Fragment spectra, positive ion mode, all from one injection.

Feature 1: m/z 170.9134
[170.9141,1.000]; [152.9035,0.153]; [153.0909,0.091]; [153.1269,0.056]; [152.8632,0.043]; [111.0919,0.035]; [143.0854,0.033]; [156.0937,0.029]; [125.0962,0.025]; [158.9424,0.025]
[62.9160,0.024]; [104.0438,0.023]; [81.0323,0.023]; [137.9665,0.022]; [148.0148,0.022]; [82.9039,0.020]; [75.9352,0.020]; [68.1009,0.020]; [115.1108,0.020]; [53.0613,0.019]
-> Mass differences fit H2O to 152.9035. No confident formula. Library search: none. Retention 2159 s.

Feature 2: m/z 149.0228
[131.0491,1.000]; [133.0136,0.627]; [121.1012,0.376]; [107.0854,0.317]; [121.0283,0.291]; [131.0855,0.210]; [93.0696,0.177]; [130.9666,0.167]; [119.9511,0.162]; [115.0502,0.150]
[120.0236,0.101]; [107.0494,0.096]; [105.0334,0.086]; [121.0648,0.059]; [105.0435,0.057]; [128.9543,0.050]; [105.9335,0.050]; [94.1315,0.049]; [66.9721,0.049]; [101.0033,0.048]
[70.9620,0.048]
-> Ion formula probably C8H5O3+. The call may need more than this one scan. Some main peaks are unassigned, so the spectrum may be mixed. Retention 2164 s.

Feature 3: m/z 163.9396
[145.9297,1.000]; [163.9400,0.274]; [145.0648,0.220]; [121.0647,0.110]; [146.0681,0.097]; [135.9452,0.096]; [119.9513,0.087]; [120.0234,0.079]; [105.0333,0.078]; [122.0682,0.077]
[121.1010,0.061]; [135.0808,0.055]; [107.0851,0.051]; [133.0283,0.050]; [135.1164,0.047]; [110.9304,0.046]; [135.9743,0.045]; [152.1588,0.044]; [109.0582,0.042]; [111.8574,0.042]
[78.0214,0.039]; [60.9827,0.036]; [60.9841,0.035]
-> Probably not a sample metabolite as such: iron adduct ion, FeC2H4O5+. Retention 2169 s.

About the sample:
Source given for the study: environmental samples
MS platform: LTQ Orbitrap Velos Pro
Study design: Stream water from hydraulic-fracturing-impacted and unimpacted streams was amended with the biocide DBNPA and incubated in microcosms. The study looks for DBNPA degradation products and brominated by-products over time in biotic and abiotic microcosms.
Preparation in this study: Filtered stream water, nano-HPLC on in-house C18 column (ACN/water/formic acid gradient), LTQ Orbitrap Velos Pro, positive ESI, data-dependent top 5 CID MS2.
Sample: material: stream water; treatment: DBNPA biocide; health: hydraulic fracturing impacted; setting: Laurel stream; time: day 21; microcosm type: biotic
Project: The impacts of the biocide 2-2-dibromo-3-nitrilopropionamide on microbial community structure and degradation potential in streams impacted by hydraulic fracturing activity
Accession: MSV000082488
